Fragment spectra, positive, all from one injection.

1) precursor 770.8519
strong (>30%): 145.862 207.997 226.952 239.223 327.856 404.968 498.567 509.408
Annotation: Likely salt cluster ion: C11H7O18F6Na10+. This scan alone may not settle the call. RT = 22.1 min CE 23.

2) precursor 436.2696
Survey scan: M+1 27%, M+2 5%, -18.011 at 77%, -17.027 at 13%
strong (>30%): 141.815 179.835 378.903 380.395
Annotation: Best ion formula, uncertain: C24H38NO6+. This ion alone may not settle the call. Much of the strong signal is not assigned to this ion. RT = 22.1 min CE 23.

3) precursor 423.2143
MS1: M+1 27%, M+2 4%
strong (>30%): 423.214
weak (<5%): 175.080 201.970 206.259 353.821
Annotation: Best ion formula, uncertain: C24H32NaO5+. This ion alone may not settle the call. RT = 22.1 min CE 23.

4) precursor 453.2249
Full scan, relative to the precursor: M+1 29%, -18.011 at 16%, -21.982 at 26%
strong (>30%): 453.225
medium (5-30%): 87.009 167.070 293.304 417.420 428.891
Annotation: Best ion formula, uncertain: C25H34NaO6+. RT = 22.1 min CE 23.

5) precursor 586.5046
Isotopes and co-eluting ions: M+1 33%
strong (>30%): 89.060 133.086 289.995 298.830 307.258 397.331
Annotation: Best ion formula, uncertain: C34H68NO6+. RT = 22.1 min CE 23.
Peaks: m/z 397.331 C24H45O4+

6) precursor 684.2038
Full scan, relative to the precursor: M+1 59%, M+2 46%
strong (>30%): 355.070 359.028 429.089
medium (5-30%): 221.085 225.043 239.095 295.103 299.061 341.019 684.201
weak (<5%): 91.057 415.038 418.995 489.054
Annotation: Reads as siloxane background ion. RT = 22.1 min CE 23.

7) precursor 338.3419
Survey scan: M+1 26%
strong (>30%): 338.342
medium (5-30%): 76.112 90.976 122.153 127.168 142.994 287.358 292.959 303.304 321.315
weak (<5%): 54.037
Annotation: Best ion formula, uncertain: C22H44NO+. RT = 22.1 min CE 23.

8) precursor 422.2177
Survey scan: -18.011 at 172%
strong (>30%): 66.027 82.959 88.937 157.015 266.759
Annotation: Best ion formula, uncertain: C22H32NO7+. This scan alone may not settle the call. Much of the strong signal is not assigned to this ion. RT = 22.1 min CE 23.

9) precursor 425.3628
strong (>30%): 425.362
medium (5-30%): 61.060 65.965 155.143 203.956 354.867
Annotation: Best ion formula, uncertain: C26H49O4+. The spectrum may be mixed. RT = 22.2 min CE 23.

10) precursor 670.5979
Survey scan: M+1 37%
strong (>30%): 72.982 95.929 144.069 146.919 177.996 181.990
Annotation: Best ion formula, uncertain: C40H80NO6+. This scan alone may not settle the call. Much of the strong signal is not assigned to this ion. RT = 22.2 min CE 23.

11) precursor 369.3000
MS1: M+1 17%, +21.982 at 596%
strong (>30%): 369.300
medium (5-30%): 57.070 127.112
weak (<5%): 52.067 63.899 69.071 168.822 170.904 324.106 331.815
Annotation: Best ion formula, uncertain: C22H41O4+. RT = 22.2 min CE 23.
Peaks: m/z 369.300 precursor | m/z 127.112 C8H15O+ | m/z 57.070 C4H9+
Structure candidates for C22H40O4 [M+H]+, most likely first: [2-(2-ethylhexanoyloxy)cyclohexyl] 2-ethylhexanoate, CCCCC(CC)C(=O)OC1CCCCC1OC(=O)C(CC)CCCC 11% | [2-(2-methylheptanoyloxy)cyclohexyl] 2-methylheptanoate, CCCCCC(C)C(=O)OC1CCCCC1OC(=O)C(C)CCCCC 4% | C=C(C)OCCC(C)(C)C(=O)C(C)(C)OCCC(C)(C)C(=O)C(C)(C)C 4% | not listed 81%

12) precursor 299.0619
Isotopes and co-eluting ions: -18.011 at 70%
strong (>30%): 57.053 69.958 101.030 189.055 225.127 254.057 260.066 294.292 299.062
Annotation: Best ion formula, uncertain: C20H12OP+. Possibly formed in the source. Much of the strong signal is not assigned to this ion. RT = 22.2 min CE 23.

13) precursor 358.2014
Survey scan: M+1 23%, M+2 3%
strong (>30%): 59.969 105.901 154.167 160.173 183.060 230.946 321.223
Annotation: Ion formula C21H28NO4+; adduct and structure open. This scan alone may not settle the call. RT = 22.2 min CE 23.

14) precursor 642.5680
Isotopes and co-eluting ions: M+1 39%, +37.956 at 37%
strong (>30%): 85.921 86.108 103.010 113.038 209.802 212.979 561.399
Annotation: Best ion formula, uncertain: C38H76NO6+. This scan alone may not settle the call. Much of the strong signal is not assigned to this ion. RT = 22.2 min CE 23.

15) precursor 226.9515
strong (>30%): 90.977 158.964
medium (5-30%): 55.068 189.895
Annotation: Reads as inorganic or metal-containing ion. RT = 22.2 min CE 23.

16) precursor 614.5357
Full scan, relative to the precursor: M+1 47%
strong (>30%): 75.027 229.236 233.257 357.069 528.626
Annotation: Best ion formula, uncertain: C36H72NO6+. This scan alone may not settle the call. Much of the strong signal is not assigned to this ion. RT = 22.2 min CE 23.

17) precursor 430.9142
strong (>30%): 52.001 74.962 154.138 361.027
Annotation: Likely salt cluster ion: C6H4O10F3Na6+. This scan alone may not settle the call. RT = 22.2 min CE 23.

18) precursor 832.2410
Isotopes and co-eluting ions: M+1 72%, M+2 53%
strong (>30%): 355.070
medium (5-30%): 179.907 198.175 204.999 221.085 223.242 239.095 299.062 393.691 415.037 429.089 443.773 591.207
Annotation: Reads as siloxane background ion. RT = 22.2 min CE 23.

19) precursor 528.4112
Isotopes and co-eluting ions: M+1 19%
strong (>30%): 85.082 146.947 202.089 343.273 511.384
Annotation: Best ion formula, uncertain: C26H58NO9+. This scan alone may not settle the call. Much of the strong signal is not assigned to this ion. RT = 22.2 min CE 23.

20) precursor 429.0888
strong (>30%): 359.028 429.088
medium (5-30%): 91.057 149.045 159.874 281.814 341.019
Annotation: Reads as siloxane background ion. The spectrum may be mixed. RT = 22.2 min CE 23.

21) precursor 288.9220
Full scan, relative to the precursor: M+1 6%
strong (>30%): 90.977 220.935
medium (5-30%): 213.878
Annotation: Reads as inorganic or metal-containing ion. This scan alone may not settle the call. RT = 22.3 min CE 23.

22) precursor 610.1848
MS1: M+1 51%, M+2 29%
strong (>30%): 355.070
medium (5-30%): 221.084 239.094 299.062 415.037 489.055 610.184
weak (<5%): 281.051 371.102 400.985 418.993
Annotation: Reads as siloxane background ion. RT = 22.3 min CE 23.

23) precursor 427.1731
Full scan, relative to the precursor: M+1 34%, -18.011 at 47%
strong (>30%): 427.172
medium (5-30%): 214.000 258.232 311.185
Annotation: Best ion formula, uncertain: C22H28NaO7+. This ion alone may not settle the call. RT = 22.3 min CE 23.

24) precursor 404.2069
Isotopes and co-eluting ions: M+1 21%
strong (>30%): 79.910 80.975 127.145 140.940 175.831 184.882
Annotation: Best ion formula, uncertain: C22H30NO6+. This ion alone may not settle the call. Much of the strong signal is not assigned to this ion. RT = 22.3 min CE 23.

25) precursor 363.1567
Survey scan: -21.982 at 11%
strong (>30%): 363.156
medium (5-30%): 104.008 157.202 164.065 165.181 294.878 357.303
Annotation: Ion formula C21H24NaO4+; adduct and structure open. This ion alone may not settle the call. RT = 22.3 min CE 23.

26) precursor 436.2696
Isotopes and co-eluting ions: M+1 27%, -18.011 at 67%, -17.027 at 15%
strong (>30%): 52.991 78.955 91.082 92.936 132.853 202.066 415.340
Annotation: Best ion formula, uncertain: C24H38NO6+. This ion alone may not settle the call. Much of the strong signal is not assigned to this ion. RT = 22.3 min CE 23.

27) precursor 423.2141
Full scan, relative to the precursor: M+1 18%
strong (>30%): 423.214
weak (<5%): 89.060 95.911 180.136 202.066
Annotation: Best ion formula, uncertain: C24H32NaO5+. This ion alone may not settle the call. RT = 22.3 min CE 23.

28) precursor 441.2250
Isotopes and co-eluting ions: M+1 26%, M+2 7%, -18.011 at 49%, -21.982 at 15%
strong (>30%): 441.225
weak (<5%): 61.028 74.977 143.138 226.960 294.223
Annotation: Best ion formula, uncertain: C24H34NaO6+. This scan alone may not settle the call. RT = 22.3 min CE 23.

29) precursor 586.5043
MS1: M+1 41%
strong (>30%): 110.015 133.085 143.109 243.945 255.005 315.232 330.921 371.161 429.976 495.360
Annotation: Ion formula C34H68NO6+; adduct and structure open. This scan alone may not settle the call. Much of the strong signal is not assigned to this ion. RT = 22.3 min CE 23.

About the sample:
Species: Homo sapiens
MS platform: Thermo Orbitrap Exploris 240
Sample metadata: treatment: HCMV infection (TB40/E-GFP); material: cultured fibroblast cells; strain: HFF-hTERT fibroblasts; time: 24 hours post infection; sample source: Primary human fibroblast cells (HFF)
Title: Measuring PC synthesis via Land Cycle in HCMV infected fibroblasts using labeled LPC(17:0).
